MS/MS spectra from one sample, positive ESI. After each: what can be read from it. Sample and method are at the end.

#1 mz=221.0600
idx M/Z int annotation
1 84.9597 1.13
2 107.0606 1.99 C6H7N2+
3 108.0682 4.10
4 159.0794 0.94
5 169.0632 1.35
6 185.0823 16.97 C10H9N4+ (loss of HCl)
7 186.0901 46.44 C10H10N4+•
8 187.0937 1.97
9 221.0592 100.00 C10H10ClN4+ (precursor)
Best ion formula, uncertain: C10H10ClN4+. A better scan would help confirm this. (p = 0.63). Retention time: 2.7 min.
Structure candidates for C10H9ClN4 [M+H]+, most likely first: 4-N-(6-chloropyridazin-3-yl)benzene-1,4-diamine, Nc1ccc(Nc2ccc(Cl)nn2)cc1 (15%); other (85%)

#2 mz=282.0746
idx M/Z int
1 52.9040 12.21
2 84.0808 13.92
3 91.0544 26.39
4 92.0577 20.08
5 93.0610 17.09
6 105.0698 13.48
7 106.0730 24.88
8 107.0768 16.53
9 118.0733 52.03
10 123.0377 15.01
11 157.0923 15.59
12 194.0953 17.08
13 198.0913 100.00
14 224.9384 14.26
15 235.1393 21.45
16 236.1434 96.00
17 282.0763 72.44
No confident formula. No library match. Retention time: 4.2 min.

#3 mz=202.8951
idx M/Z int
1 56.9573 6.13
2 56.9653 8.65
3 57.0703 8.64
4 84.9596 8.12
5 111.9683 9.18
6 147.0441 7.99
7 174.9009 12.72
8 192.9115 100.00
Mass differences fit CO to 174.9009. No confident formula. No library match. Retention time: 5.8 min.

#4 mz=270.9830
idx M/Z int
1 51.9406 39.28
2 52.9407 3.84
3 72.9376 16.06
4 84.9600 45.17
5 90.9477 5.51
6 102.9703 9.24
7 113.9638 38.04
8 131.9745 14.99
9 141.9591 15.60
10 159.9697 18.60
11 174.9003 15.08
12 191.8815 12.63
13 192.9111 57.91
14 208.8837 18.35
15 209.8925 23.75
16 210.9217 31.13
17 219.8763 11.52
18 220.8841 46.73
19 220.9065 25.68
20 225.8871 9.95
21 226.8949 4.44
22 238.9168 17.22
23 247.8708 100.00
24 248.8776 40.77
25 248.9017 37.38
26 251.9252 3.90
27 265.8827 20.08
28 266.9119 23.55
Reads as inorganic or metal-containing ion. (p = 0.65). Retention time: 11.9 min.

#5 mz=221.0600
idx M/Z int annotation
1 84.9598 6.16
2 102.9706 1.74
3 108.0684 2.08
4 170.0715 1.48
5 185.0826 16.93 C10H9N4+ (loss of HCl)
6 186.0904 47.22 C10H10N4+•
7 187.0939 1.43
8 221.0592 100.00 C10H10ClN4+ (precursor)
C10H10ClN4+; most likely C10H9ClN4 as [M+H]+. No structure assigned. A better scan would help confirm this. (p = 0.79). Retention time: 0.7 min.
Structure candidates for C10H9ClN4 [M+H]+, most likely first: 4-N-(6-chloropyridazin-3-yl)benzene-1,4-diamine, Nc1ccc(Nc2ccc(Cl)nn2)cc1 (21%); 4-N-(5-chloropyrimidin-2-yl)benzene-1,4-diamine, Nc1ccc(Nc2ncc(Cl)cn2)cc1 (3%); other (76%)

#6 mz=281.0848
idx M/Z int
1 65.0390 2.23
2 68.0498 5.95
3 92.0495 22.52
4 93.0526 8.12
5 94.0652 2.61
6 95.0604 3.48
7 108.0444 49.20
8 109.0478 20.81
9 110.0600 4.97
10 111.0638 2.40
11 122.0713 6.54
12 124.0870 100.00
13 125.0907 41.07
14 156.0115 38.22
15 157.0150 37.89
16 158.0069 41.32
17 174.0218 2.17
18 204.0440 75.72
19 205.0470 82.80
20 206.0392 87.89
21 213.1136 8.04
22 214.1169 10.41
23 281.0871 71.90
No confident formula. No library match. Retention time: 2.3 min.

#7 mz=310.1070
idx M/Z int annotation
1 55.0675 2.31
2 238.0863 25.42 C15H12NO2+ (loss of C3H4O2)
3 282.0768 38.23 C16H12NO4+ (loss of C2H4)
4 310.1074 100.00 C18H16NO4+ (precursor)
C18H16NO4+; most likely C18H15NO4 as [M+H]+. No structure assigned. (p = 0.89). Retention time: 3.4 min.
Structure candidates for C18H15NO4 [M+H]+, most likely first: ethyl 4-(1,3-dioxo-4H-isoquinolin-2-yl)benzoate, CCOC(=O)c1ccc(N2C(=O)Cc3ccccc3C2=O)cc1 (22%); other (78%)

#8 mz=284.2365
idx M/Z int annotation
1 58.0655 3.53 C3H8N+
2 67.0547 3.97 C5H7+
3 72.0686 3.23
4 84.9599 3.78
5 109.1024 3.87
6 114.0439 3.11
7 117.0704 20.56 C9H9+
8 129.0695 3.59 C10H9+
9 143.0856 28.37 C11H11+
10 157.1019 7.14 C12H13+
11 197.1336 6.25 C15H17+ (loss of C5H13N)
12 201.8509 4.69
13 284.2374 100.00 C20H30N+ (precursor)
C20H30N+; most likely C20H29N as [M+H]+. No structure assigned. (p = 0.86). Retention time: 5.0 min.
Structure candidates for C20H29N [M+H]+, most likely first: CN(C)CCC=C1c2ccccc2CCC2CCCCC12 (28%); other (72%)

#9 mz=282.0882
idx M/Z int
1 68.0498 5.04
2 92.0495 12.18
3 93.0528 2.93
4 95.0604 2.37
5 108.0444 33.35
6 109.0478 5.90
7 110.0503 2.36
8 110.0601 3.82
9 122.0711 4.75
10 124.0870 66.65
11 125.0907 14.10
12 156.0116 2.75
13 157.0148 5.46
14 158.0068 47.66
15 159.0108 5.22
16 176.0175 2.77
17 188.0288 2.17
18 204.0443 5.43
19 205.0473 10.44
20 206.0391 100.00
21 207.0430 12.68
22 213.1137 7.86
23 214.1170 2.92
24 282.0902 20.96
No confident formula. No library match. Retention time: 2.2 min.

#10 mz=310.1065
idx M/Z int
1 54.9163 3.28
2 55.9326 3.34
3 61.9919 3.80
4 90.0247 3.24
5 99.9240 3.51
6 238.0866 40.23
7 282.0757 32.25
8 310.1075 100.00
Mass differences fit C2H4 to 282.0757. Formula candidates: C18H16NO4+ (56% of fragment height). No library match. Retention time: 5.4 min.

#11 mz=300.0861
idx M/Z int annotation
1 63.0080 2.29 CH3O3+
2 110.8791 2.44
3 111.9780 2.44
4 112.1258 3.14
5 196.0750 3.24 C13H10NO+
6 232.1980 2.92
7 238.0862 3.92 C15H12NO2+ (loss of CH2O3)
8 272.0922 13.56 C15H14NO4+ (loss of CO)
9 300.0863 100.00 C16H14NO5+ (precursor)
Best ion formula, uncertain: C16H14NO5+. A better scan would help confirm this. (p = 0.70). Retention time: 3.6 min.

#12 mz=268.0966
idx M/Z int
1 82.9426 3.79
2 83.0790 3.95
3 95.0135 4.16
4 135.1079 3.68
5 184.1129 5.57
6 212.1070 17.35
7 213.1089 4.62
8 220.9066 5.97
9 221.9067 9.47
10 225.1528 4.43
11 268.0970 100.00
Best ion formula, uncertain: C16H14NO3+. A better scan would help confirm this. Retention time: 6.8 min.

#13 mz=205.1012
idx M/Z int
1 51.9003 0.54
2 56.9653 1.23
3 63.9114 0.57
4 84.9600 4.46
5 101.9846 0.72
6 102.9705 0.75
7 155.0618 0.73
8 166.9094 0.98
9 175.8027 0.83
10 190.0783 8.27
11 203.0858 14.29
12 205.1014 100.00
Best ion formula, uncertain: C16H13+. Retention time: 4.2 min.

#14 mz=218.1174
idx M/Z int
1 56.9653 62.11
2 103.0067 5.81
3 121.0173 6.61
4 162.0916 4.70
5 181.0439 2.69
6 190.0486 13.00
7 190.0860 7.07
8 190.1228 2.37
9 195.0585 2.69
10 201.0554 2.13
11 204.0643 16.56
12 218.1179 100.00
Best ion formula, uncertain: C13H16NO2+. This spectrum alone may not be enough to confirm it. Retention time: 5.4 min.

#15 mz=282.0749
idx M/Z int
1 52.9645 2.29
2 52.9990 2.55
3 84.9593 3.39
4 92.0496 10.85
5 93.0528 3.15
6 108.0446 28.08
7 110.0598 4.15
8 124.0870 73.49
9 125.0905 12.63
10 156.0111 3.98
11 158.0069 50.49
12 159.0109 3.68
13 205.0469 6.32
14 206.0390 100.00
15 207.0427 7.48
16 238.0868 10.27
No confident formula. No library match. Retention time: 2.4 min.

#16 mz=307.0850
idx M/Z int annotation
1 65.0388 3.34 C5H5+
2 93.0336 5.74 C6H5O+
3 96.0685 0.80
4 108.0442 2.50 C6H6NO+
5 120.0443 8.55 C7H6NO+
6 122.0714 2.68 C6H8N3+
7 123.0791 11.41 C6H9N3+•
8 124.0871 34.77 C6H10N3+
9 136.0395 9.19 C7H6NO2+
10 138.0550 3.50 C7H8NO2+
11 148.0506 10.63 C7H6N3O+
12 184.0064 24.82 C7H6NO3S+
13 186.0331 0.81
14 204.0439 38.16 C6H10N3O3S+
15 213.1129 0.96
16 241.1089 15.98 C13H13N4O+ (loss of H2O2S)
17 242.1120 0.89
18 307.0858 100.00 C13H15N4O3S+ (precursor)
Likely Cc1cc(C)nc(NS(=O)(=O)c2ccc(NC=O)cc2)n1 (C13H14N4O3S, [M+H]+). (p = 0.73). Retention time: 2.2 min.
Structure candidates for C13H14N4O3S [M+H]+, most likely first: Cc1cc(C)nc(NS(=O)(=O)c2ccc(NC=O)cc2)n1 (73%); other (27%)

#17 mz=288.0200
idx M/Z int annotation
1 65.0389 2.16
2 68.0498 5.75 C4H6N+
3 92.0495 18.12 C6H6N+
4 108.0445 45.95 C6H6NO+
5 109.0478 5.01
6 110.0601 5.29 C6H8NO+
7 132.0138 3.79
8 156.0115 100.00 C6H6NO2S+
9 157.0151 13.17
10 158.0069 16.11
11 288.0204 2.50 C10H11ClN3O3S+ (precursor)
[M+H]+ of C10H10ClN3O3S; best candidate, uncertain: Cc1onc(NS(=O)(=O)c2ccc(N)cc2)c1Cl. (p = 0.67). Retention time: 2.7 min.
Structure candidates for C10H10ClN3O3S [M+H]+, most likely first: Cc1onc(NS(=O)(=O)c2ccc(N)cc2)c1Cl (67%); other (33%)

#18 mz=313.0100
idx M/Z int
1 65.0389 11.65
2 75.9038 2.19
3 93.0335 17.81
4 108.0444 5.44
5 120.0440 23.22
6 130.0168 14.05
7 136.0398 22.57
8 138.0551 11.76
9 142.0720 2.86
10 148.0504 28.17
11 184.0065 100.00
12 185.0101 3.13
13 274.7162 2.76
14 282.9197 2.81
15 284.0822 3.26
No confident formula. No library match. Retention time: 2.8 min.

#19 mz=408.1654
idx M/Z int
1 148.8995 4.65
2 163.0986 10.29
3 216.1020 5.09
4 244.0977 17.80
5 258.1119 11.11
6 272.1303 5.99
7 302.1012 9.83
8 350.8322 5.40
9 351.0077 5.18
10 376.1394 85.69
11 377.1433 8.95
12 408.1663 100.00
Mass differences fit CH4O to 376.1394. Formula candidates: C20H26NO8+ (68% of fragment height). If C20H26NO8+: peaks explained: 376.1394 C19H22NO7+, 302.1012 C16H16NO5+, 258.1119 C15H16NO3+, 244.0977 C14H14NO3+, 216.1020 C13H14NO2+. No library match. Retention time: 3.2 min.

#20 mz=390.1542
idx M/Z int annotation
1 214.0865 100.00 C13H12NO2+
2 215.0894 4.77
3 225.0789 4.91
4 226.0869 14.87 C14H12NO2+
5 228.1019 4.12 C14H14NO2+
6 229.1100 15.16 C14H15NO2+•
7 252.0656 22.57
8 270.0766 15.94 C15H12NO4+
9 284.0921 19.82 C16H14NO4+
10 298.1070 8.40 C17H16NO4+ (loss of C3H8O3)
11 316.1178 4.40 C17H18NO5+ (loss of C3H6O2)
12 358.1294 13.09 C19H20NO6+ (loss of CH4O)
13 390.1552 40.75 C20H24NO7+ (precursor)
C20H24NO7+; most likely C20H23NO7 as [M+H]+. No structure assigned. (p = 0.75). Retention time: 2.7 min.

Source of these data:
Species: Mus musculus
Acquired on: Q Exactive
Preparation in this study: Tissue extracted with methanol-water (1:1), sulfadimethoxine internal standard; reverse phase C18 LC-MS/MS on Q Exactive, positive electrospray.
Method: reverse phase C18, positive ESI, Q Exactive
Extract: methanol-water (1:1)
Run type: standard
Dataset: ABX 3D Mouse Plates 1-16
Tags: 3DMouse
Repository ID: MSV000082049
